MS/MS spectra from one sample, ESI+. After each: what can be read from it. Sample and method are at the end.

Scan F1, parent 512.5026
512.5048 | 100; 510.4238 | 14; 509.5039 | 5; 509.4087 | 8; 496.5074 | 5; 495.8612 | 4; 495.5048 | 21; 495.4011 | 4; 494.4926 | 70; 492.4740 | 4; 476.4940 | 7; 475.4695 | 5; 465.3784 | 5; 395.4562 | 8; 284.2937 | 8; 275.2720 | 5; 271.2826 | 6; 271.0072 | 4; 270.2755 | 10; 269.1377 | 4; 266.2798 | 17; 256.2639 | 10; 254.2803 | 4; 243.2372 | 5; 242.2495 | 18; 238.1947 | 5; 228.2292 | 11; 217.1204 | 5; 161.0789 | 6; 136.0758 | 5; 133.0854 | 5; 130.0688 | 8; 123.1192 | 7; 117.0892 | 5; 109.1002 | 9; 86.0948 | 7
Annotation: Likely formula C32H65NO3 ([M+H]+, ion C32H66NO3+). Retention time: 9.5 min.

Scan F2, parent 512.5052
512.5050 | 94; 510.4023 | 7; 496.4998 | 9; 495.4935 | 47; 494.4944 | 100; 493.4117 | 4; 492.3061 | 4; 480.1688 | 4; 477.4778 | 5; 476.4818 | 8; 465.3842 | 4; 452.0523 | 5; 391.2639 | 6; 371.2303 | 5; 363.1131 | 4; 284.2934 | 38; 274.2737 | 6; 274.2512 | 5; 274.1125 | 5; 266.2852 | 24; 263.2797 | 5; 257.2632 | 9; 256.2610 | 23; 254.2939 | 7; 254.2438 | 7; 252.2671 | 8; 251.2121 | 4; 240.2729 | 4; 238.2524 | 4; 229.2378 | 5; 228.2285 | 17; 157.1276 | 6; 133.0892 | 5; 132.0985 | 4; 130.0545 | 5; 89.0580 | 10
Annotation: Likely formula C32H65NO3 ([M+H]+, ion C32H66NO3+). A better scan would help confirm this. Retention time: 9.6 min.
Peaks: 252.2671 C17H34N+; 256.2610 C16H34NO+; 274.2512 C19H32N+; 274.2737 C16H36NO2+; 284.2934 C18H38NO+; 476.4818 C32H62NO+ (loss of 2 H2O); 494.4944 C32H64NO2+ (loss of H2O); 512.5050 C32H66NO3+ (precursor)

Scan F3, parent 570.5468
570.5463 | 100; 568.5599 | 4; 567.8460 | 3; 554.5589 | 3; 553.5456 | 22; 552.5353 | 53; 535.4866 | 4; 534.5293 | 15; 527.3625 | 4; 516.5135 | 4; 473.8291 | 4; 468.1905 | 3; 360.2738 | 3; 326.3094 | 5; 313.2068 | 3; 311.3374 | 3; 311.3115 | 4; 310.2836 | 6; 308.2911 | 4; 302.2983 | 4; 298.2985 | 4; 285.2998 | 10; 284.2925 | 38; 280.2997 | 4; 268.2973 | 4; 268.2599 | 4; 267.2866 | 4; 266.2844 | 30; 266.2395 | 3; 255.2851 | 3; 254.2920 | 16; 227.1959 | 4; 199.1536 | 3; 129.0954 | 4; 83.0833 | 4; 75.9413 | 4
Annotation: Likely the lipid Cer 35:0;O3 (C35H71NO4, [M+H]+). Retention time: 9.6 min.
Peaks: 266.2844 C18H36N+; 268.2973 C18H38N+; 280.2997 C19H38N+; 284.2925 C18H38NO+; 516.5135 C35H66NO+ (loss of 3 H2O); 552.5353 C35H70NO3+ (loss of H2O); 570.5463 C35H72NO4+ (precursor)

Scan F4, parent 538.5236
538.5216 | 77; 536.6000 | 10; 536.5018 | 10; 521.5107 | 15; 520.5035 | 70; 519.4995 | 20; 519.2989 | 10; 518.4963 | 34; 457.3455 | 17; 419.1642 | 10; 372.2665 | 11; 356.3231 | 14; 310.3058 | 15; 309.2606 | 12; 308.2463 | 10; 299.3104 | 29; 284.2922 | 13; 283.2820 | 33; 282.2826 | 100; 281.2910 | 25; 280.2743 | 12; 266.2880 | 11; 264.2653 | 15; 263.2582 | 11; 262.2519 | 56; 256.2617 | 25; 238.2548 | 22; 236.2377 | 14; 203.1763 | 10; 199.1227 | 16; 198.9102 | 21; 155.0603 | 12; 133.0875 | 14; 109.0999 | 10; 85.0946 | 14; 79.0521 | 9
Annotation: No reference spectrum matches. Formula: undetermined. Retention time: 9.6 min.

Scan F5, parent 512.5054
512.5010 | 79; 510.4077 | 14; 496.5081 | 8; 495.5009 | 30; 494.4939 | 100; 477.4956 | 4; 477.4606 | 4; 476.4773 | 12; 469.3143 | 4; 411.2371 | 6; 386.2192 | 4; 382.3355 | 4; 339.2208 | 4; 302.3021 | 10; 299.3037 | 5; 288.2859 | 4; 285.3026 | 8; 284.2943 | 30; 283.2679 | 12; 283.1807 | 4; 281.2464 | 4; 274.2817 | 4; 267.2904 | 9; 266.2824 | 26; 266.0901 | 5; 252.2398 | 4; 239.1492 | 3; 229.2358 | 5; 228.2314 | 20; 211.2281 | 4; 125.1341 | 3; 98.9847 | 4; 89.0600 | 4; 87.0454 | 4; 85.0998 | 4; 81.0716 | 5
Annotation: Tentatively the lipid Cer 32:0;O2 (C32H65NO3, [M+H]+). Retention time: 9.6 min.
Peaks: 228.2314 C14H30NO+; 266.2824 C18H36N+; 281.2464 C18H33O2+; 284.2943 C18H38NO+; 494.4939 C32H64NO2+ (loss of H2O); 512.5010 C32H66NO3+ (precursor)

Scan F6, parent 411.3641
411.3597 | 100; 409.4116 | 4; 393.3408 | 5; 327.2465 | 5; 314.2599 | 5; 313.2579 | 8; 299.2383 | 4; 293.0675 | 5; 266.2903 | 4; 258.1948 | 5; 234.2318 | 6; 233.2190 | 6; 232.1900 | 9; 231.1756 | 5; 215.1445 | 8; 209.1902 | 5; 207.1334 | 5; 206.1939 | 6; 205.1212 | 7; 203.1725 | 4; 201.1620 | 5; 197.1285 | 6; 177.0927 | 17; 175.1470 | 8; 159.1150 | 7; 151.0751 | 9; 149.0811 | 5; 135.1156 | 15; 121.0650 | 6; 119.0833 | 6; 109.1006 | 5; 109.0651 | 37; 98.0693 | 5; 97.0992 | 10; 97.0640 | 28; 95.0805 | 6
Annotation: Ion formula probably C29H47O+. A better scan would help confirm this. Retention time: 9.5 min.

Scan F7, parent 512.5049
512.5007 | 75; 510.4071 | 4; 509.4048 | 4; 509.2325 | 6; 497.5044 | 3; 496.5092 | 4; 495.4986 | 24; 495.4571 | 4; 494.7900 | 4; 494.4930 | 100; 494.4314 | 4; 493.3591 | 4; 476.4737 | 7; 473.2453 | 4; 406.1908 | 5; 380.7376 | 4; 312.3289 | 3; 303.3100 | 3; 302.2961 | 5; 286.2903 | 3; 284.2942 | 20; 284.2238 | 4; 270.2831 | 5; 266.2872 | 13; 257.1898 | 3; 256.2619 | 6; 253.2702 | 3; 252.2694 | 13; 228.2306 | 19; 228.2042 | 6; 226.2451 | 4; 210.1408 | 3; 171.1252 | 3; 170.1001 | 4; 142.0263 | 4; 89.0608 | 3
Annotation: Likely formula C32H65NO3 ([M+H]+, ion C32H66NO3+). A better scan would help confirm this. Retention time: 9.6 min.
Peaks: 228.2306 C14H30NO+; 256.2619 C16H34NO+; 284.2942 C18H38NO+; 494.4930 C32H64NO2+ (loss of H2O); 512.5007 C32H66NO3+ (precursor)

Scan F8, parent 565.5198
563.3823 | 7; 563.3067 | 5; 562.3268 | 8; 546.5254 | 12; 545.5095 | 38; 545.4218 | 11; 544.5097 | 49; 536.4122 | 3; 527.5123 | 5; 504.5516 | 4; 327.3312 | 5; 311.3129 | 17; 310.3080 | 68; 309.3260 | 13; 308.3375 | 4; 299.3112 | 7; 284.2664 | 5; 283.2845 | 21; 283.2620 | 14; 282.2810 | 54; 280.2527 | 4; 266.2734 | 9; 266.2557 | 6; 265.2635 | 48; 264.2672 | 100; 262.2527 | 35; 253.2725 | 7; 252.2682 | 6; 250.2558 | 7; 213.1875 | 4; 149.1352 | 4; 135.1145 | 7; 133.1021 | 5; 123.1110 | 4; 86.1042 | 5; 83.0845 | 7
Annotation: Composition C36H69O4+; not identified further. A better scan would help confirm this. Much of the strong signal is not assigned to this ion. Retention time: 9.6 min.

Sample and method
Organism or sample type: Homo sapiens
MS platform: maXis impact HD
Run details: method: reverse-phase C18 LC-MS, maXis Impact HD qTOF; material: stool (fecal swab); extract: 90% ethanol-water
Title: American Gut Phase 1 - Metabolomics
Repository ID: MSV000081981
